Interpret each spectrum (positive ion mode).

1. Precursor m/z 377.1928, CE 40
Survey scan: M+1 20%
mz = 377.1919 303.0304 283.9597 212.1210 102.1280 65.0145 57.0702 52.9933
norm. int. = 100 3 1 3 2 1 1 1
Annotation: Ion formula C16H34KO7+; adduct and structure open. Another ion of the same compound would help confirm this. It comes off at 430 s.

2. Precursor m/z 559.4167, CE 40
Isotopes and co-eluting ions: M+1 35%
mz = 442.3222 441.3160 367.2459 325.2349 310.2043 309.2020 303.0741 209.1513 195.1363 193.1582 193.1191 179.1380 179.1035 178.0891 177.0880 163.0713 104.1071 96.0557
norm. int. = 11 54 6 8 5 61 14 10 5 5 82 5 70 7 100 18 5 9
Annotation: Low-mass fragments fit 104.1071 C5H14NO+, 96.0557 C4H6N3+. No confident formula. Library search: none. It comes off at 430 s.

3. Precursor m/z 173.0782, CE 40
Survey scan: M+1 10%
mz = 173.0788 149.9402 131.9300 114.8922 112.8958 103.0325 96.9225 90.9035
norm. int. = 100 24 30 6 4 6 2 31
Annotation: Reads as inorganic or metal-containing ion. It comes off at 430 s.

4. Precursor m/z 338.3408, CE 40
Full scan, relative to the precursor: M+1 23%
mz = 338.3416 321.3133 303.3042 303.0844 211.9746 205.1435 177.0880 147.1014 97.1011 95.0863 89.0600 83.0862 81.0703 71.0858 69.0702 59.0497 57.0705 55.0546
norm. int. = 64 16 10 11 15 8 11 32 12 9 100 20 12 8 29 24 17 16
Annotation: Ion formula C22H44NO+; adduct and structure open. It comes off at 430 s.

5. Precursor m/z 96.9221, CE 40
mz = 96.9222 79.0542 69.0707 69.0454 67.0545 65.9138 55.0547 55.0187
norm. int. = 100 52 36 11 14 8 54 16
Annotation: No confident formula. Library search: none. It comes off at 430 s.

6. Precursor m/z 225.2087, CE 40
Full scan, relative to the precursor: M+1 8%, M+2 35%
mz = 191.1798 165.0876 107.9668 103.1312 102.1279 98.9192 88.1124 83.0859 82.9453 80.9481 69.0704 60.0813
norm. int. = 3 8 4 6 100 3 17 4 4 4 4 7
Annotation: Low-mass fragments fit 102.1279 C6H16N+, 88.1124 C5H14N+, 60.0813 C3H10N+. No confident formula. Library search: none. It comes off at 430 s.

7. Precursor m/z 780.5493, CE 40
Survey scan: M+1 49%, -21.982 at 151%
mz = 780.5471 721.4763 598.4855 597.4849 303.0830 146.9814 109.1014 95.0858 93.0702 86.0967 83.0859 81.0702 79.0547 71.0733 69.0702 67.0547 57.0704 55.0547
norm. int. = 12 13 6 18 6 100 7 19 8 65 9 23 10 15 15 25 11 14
ann = [C42H80NNaO8P+ (precursor)] [C39H71NaO8P+ (C3H9N lost)] - - - [C2H5NaO4P+] [C8H13+] [C7H11+] [C7H9+] [C5H12N+] [C6H11+] [C6H9+] [C6H7+] - [C5H9+] [C5H7+] [C4H9+] [C4H7+]
Annotation: C42H80NNaO8P+; most likely C42H80NO8P as [M+Na]+. No structure assigned. Class: Glycerophospholipids. It comes off at 430 s.

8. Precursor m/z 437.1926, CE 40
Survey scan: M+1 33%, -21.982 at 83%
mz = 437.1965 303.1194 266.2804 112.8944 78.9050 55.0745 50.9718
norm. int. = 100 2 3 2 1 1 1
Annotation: Best ion formula, uncertain: C24H30NaO6+. Another ion of the same compound would help confirm this. It comes off at 430 s.

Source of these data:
Source: Homo sapiens
Mass spectrometer: Thermo Q Exactive HF-X Orbitrap
Material: gastric cancer cells
Strain: SNU-668 Erastin-resistant
Genotype: non-targeting control shRNA
Method: positive ion mode
Run details: treatment: Control; sample source: NC6
Title: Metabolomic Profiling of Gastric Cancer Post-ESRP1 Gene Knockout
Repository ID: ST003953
